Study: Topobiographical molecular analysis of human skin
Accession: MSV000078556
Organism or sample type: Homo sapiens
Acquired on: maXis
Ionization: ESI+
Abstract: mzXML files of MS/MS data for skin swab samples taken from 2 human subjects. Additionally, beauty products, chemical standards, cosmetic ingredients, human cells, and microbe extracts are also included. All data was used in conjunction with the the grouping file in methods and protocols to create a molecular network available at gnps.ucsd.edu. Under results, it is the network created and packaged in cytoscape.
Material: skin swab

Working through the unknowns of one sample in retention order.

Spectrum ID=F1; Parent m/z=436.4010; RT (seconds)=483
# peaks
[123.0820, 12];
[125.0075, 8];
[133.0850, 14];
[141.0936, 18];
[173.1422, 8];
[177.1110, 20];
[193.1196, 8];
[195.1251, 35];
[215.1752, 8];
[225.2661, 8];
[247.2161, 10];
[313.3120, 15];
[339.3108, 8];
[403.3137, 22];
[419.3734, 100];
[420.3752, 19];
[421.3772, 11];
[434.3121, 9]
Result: Best ion formula, uncertain: C24H54NO5+.
Fragment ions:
419.3734 C24H51O5+ (NH3 lost)
Candidates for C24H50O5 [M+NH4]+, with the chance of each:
2-[2-[2-(2-hexadecoxyethoxy)ethoxy]ethoxy]ethanol, CCCCCCCCCCCCCCCCOCCOCCOCCOCCO (38%)
none of these (62%)

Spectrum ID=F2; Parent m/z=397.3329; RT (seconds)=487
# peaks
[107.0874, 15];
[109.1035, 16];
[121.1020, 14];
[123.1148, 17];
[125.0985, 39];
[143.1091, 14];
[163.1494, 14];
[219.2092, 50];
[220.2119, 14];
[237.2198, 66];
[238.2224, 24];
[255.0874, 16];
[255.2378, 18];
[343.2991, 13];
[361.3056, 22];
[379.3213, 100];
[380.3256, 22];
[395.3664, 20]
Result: Best ion formula, uncertain: C24H45O4+.
Fragment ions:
379.3213 C24H43O3+ (H2O lost)
361.3056 C24H41O2+ (2 H2O lost)
343.2991 C24H39O+ (3 H2O lost)
237.2198 C16H29O+ (C8H16O3 lost)
219.2092 C16H27+ (C8H18O4 lost)
123.1148 C9H15+
121.1020 C9H13+

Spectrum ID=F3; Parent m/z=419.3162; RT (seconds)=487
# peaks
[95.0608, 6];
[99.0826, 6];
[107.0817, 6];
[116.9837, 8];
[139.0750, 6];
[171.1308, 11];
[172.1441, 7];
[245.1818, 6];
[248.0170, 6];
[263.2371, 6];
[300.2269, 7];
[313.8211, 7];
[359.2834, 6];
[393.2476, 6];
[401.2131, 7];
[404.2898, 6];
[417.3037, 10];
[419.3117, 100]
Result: The ion is C24H44NaO4+. Another ion of the same compound would help confirm this.

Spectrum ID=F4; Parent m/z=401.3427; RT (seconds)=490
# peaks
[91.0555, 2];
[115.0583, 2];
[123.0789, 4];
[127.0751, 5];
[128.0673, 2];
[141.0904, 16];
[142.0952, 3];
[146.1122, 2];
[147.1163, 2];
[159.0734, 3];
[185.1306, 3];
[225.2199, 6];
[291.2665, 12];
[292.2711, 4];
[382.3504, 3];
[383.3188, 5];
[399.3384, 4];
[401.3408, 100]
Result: Best ion formula, uncertain: C27H45O2+.

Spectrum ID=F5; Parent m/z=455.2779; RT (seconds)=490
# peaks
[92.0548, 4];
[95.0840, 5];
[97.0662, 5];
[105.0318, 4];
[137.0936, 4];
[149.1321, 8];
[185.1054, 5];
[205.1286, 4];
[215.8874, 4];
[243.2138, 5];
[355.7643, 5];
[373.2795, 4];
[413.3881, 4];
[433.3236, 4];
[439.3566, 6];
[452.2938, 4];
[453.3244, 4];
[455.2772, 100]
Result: Best ion formula, uncertain: C26H40NaO5+. Another ion of the same compound would help confirm this.

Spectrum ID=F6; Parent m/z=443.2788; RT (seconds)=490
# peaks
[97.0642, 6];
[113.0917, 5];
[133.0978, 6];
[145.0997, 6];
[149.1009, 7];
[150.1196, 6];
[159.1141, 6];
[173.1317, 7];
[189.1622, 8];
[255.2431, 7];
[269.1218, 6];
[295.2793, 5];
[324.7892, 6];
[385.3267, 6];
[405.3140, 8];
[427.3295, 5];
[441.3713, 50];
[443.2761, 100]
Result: Best ion formula, uncertain: C25H40NaO5+. Another ion of the same compound would help confirm this.

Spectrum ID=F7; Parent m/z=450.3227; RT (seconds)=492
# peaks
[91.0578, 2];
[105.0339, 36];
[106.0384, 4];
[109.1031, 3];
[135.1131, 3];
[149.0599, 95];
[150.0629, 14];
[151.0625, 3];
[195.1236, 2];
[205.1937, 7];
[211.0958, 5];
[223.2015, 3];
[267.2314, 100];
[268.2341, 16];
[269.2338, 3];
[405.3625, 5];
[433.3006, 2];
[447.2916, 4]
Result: Likely formula C26H40O5 ([M+NH4]+, ion C26H44NO5+).
Fragment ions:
267.2314 C17H31O2+ (C9H13NO3 lost)
211.0958 C11H15O4+
205.1937 C15H25+
149.0599 C9H9O2+
105.0339 C7H5O+

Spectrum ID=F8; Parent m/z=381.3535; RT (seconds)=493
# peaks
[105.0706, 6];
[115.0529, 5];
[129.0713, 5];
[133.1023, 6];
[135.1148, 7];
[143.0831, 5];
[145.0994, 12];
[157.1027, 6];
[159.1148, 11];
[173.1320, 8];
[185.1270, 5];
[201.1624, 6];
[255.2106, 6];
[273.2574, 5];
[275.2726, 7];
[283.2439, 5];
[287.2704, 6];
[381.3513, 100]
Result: Best ion formula, uncertain: C28H45+. A better scan would help confirm this.
Fragment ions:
381.3513 C28H45+ precursor
287.2704 C21H35+ (C7H10 lost)
275.2726 C20H35+ (C8H10 lost)
273.2574 C20H33+ (C8H12 lost)
255.2106 C19H27+ (C9H18 lost)
201.1624 C15H21+ (C13H24 lost)
173.1320 C13H17+
159.1148 C12H15+
145.0994 C11H13+
143.0831 C11H11+
135.1148 C10H15+
133.1023 C10H13+
115.0529 C9H7+
105.0706 C8H9+

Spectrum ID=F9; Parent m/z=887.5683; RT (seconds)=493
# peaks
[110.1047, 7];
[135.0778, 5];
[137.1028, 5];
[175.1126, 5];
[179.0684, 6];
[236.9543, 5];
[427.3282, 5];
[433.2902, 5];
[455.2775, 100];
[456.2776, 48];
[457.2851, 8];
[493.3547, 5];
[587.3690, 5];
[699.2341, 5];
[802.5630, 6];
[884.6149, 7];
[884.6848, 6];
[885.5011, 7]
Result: Best ion formula, uncertain: C52H80NaO10+.
Fragment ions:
493.3547 C29H49O6+
175.1126 C12H15O+

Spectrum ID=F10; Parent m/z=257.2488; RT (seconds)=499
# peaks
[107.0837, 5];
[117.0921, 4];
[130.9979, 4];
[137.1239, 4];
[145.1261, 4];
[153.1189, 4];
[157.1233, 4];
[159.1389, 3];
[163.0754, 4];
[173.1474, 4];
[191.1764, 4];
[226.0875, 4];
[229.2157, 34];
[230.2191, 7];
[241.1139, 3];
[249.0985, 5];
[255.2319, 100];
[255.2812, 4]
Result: The ion is C16H33O2+. A better scan would help confirm this.

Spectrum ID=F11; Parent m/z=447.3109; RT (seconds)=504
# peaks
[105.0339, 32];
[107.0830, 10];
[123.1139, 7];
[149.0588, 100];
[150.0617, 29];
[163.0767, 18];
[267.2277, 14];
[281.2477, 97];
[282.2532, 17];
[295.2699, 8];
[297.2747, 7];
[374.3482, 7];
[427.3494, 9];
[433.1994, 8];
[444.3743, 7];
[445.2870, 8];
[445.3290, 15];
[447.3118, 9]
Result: Likely formula C27H42O5 ([M+H]+, ion C27H43O5+). Likely class: Benzene and substituted derivatives.
Fragment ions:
447.3118 C27H43O5+ precursor
297.2747 C19H37O2+ (C8H6O3 lost)
281.2477 C18H33O2+ (C9H10O3 lost)
267.2277 C17H31O2+ (C10H12O3 lost)
149.0588 C9H9O2+
105.0339 C7H5O+
Candidates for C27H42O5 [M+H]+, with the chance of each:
CCCCCCC=CCCCCCCCC(=O)OCCOCCOC(=O)c1ccccc1 (in silico) (12%)
none of these (88%)

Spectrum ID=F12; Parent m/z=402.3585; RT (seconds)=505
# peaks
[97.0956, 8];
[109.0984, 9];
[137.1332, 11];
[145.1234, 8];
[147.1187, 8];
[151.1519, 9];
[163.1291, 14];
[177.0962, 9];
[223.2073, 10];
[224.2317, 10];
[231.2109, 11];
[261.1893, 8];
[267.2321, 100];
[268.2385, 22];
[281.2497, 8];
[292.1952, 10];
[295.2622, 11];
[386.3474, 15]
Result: Best ion formula, uncertain: C23H48NO4+. A better scan would help confirm this. Some main peaks are unassigned, so the spectrum may be mixed.

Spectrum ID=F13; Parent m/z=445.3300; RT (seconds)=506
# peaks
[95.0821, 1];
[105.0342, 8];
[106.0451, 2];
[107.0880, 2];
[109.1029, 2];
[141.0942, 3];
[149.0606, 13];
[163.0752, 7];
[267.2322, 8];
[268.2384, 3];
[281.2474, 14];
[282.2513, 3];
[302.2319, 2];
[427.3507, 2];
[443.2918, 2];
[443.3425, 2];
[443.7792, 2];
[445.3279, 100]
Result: Best ion formula, uncertain: C26H46NaO4+. Another ion of the same compound would help confirm this.
Fragment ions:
445.3279 C26H46NaO4+ precursor
281.2474 C18H33O2+ (C8H13NaO2 lost)
267.2322 C17H31O2+ (C9H15NaO2 lost)
163.0752 C10H11O2+
149.0606 C9H9O2+
105.0342 C7H5O+

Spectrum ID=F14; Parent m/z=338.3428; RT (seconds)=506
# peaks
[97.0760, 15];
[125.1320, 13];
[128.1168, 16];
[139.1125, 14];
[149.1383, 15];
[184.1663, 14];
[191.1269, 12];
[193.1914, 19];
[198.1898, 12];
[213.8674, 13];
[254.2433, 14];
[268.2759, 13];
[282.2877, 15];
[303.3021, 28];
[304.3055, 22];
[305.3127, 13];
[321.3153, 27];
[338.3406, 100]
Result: Best ion formula, uncertain: C22H44NO+.

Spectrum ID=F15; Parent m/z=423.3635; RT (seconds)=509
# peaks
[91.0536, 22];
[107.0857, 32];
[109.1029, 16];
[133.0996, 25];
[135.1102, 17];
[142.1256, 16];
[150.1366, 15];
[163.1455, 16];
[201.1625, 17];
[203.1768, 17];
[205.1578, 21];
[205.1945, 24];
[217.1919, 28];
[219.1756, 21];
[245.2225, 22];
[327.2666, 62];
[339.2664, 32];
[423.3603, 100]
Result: Likely formula C30H46O ([M+H]+, ion C30H47O+). A better scan would help confirm this.
Fragment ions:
423.3603 C30H47O+ precursor
339.2664 C24H35O+ (C6H12 lost)
327.2666 C23H35O+ (C7H12 lost)
245.2225 C18H29+ (C12H18O lost)
219.1756 C15H23O+
217.1919 C16H25+
205.1945 C15H25+
205.1578 C14H21O+
203.1768 C15H23+
201.1625 C15H21+
163.1455 C12H19+
133.0996 C10H13+
107.0857 C8H11+
91.0536 C7H7+

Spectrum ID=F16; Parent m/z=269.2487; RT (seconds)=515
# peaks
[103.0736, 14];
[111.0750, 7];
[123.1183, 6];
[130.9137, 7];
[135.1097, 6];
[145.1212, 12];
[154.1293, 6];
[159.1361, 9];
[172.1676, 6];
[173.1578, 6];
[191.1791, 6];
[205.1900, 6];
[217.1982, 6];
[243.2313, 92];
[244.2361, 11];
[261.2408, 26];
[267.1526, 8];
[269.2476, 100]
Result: Likely formula C17H32O2 ([M+H]+, ion C17H33O2+). A better scan would help confirm this.
Fragment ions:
269.2476 C17H33O2+ precursor
243.2313 C15H31O2+ (C2H2 lost)
191.1791 C14H23+ (C3H10O2 lost)
159.1361 C9H19O2+ (C8H14 lost)
145.1212 C8H17O2+ (C9H16 lost)
103.0736 C5H11O2+ (C12H22 lost)
Candidates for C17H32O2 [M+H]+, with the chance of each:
tetradecyl prop-2-enoate, C=CC(=O)OCCCCCCCCCCCCCC (15%)
none of these (85%)

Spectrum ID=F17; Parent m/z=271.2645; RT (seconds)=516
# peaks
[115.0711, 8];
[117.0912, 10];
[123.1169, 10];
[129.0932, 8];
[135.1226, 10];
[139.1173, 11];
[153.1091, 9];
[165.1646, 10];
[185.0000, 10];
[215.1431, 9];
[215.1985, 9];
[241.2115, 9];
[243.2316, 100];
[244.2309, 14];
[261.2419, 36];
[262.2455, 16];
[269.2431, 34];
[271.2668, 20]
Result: Likely formula C17H34O2 ([M+H]+, ion C17H35O2+). Some main peaks are unassigned, so the spectrum may be mixed.

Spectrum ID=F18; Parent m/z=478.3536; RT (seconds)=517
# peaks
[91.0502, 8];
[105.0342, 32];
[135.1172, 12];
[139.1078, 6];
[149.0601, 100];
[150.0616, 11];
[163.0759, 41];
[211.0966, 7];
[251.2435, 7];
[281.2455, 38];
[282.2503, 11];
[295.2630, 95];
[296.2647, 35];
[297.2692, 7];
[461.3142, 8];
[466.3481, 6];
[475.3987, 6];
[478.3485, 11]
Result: Best ion formula, uncertain: C28H48NO5+.
Fragment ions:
478.3485 C28H48NO5+ precursor
295.2630 C19H35O2+ (C9H13NO3 lost)
281.2455 C18H33O2+ (C10H15NO3 lost)
211.0966 C11H15O4+
163.0759 C10H11O2+
149.0601 C9H9O2+
135.1172 C10H15+
105.0342 C7H5O+

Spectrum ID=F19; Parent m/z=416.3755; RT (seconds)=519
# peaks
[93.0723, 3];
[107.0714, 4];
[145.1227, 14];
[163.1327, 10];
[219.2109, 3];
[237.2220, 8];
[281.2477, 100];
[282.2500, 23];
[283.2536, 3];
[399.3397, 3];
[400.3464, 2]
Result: Likely formula C24H46O4 ([M+NH4]+, ion C24H50NO4+). Some main peaks are unassigned, so the spectrum may be mixed.

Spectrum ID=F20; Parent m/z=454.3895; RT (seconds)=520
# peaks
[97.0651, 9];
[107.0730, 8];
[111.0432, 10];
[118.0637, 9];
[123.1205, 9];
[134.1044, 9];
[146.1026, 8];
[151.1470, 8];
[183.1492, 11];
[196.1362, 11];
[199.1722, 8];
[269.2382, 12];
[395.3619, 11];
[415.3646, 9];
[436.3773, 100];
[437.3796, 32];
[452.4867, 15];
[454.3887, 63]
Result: Best ion formula, uncertain: C27H52NO4+.
Fragment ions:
454.3887 C27H52NO4+ precursor
436.3773 C27H50NO3+ (H2O lost)
151.1470 C11H19+
118.0637 C8H8N+
111.0432 C6H7O2+
97.0651 C6H9O+

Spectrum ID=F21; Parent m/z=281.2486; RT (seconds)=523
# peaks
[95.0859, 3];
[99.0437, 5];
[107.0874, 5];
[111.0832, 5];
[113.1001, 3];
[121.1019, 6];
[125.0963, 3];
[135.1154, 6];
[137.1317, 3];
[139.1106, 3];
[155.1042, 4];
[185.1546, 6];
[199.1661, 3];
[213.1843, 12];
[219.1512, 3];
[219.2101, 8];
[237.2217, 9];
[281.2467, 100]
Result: Best ion formula, uncertain: C18H33O2+.
Fragment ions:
281.2467 C18H33O2+ precursor
237.2217 C16H29O+ (C2H4O lost)
219.2101 C16H27+ (C2H6O2 lost)
213.1843 C13H25O2+ (C5H8 lost)
199.1661 C12H23O2+ (C6H10 lost)
185.1546 C11H21O2+ (C7H12 lost)
155.1042 C9H15O2+ (C9H18 lost)
139.1106 C9H15O+ (C9H18O lost)
137.1317 C10H17+ (C8H16O2 lost)
135.1154 C10H15+ (C8H18O2 lost)
125.0963 C8H13O+ (C10H20O lost)
121.1019 C9H13+ (C9H20O2 lost)
99.0437 C5H7O2+ (C13H26 lost)
95.0859 C7H11+ (C11H22O2 lost)

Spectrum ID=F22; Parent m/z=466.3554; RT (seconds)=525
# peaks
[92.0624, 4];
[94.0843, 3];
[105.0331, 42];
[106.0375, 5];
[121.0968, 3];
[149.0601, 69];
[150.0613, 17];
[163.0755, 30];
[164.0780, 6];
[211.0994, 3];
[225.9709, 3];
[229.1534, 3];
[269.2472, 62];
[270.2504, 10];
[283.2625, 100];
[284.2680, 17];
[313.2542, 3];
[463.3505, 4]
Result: [M+NH4]+ of C27H44O5; probably 2-(2-hexadecanoyloxyethoxy)ethyl benzoate, CCCCCCCCCCCCCCCC(=O)OCCOCCOC(=O)c1ccccc1 or a near isomer.
Fragment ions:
283.2625 C18H35O2+ (C9H13NO3 lost)
269.2472 C17H33O2+ (C10H15NO3 lost)
163.0755 C10H11O2+
149.0601 C9H9O2+
105.0331 C7H5O+
Candidates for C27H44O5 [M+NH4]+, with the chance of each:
2-(2-hexadecanoyloxyethoxy)ethyl benzoate, CCCCCCCCCCCCCCCC(=O)OCCOCCOC(=O)c1ccccc1 (75%)
none of these (25%)

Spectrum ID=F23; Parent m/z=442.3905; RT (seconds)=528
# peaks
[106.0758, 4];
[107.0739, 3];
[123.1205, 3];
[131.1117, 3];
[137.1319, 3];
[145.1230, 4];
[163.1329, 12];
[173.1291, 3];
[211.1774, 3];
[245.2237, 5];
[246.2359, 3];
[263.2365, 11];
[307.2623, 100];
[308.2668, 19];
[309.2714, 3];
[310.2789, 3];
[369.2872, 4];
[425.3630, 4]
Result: Best ion formula, uncertain: C26H52NO4+. A better scan would help confirm this. Some main peaks are unassigned, so the spectrum may be mixed.

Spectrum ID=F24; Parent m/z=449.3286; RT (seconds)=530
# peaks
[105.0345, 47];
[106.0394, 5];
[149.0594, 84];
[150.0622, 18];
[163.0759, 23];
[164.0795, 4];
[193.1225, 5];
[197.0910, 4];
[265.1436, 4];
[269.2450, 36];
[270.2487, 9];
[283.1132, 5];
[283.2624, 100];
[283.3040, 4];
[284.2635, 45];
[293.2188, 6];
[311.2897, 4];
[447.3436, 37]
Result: [M+H]+ of C27H44O5; probably 2-(2-hexadecanoyloxyethoxy)ethyl benzoate, CCCCCCCCCCCCCCCC(=O)OCCOCCOC(=O)c1ccccc1 or a near isomer. Likely class: Benzene and substituted derivatives.
Fragment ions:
311.2897 C20H39O2+ (C7H6O3 lost)
283.2624 C18H35O2+ (C9H10O3 lost)
269.2450 C17H33O2+ (C10H12O3 lost)
265.1436 C15H21O4+ (C12H24O lost)
193.1225 C12H17O2+
163.0759 C10H11O2+
149.0594 C9H9O2+
105.0345 C7H5O+
Candidates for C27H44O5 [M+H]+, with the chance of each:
2-(2-hexadecanoyloxyethoxy)ethyl benzoate, CCCCCCCCCCCCCCCC(=O)OCCOCCOC(=O)c1ccccc1 (71%)
none of these (29%)

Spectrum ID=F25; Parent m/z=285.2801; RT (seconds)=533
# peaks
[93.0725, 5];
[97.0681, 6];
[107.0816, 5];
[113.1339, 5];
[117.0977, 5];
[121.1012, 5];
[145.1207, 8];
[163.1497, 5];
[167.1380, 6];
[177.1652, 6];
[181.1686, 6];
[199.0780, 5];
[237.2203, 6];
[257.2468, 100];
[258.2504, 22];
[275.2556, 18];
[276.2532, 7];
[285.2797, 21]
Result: Tentatively ethyl hexadecanoate, CCCCCCCCCCCCCCCC(=O)OCC or a related isomer (C18H36O2, [M+H]+). Likely class: Fatty Acyls.
Fragment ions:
285.2797 C18H37O2+ precursor
257.2468 C16H33O2+ (C2H4 lost)
237.2203 C16H29O+ (C2H8O lost)
145.1207 C8H17O2+ (C10H20 lost)
121.1012 C9H13+ (C9H24O2 lost)
Candidates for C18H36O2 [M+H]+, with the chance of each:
ethyl hexadecanoate, CCCCCCCCCCCCCCCC(=O)OCC (57%)
stearic acid, CCCCCCCCCCCCCCCCCC(=O)O (5%)
none of these (38%)
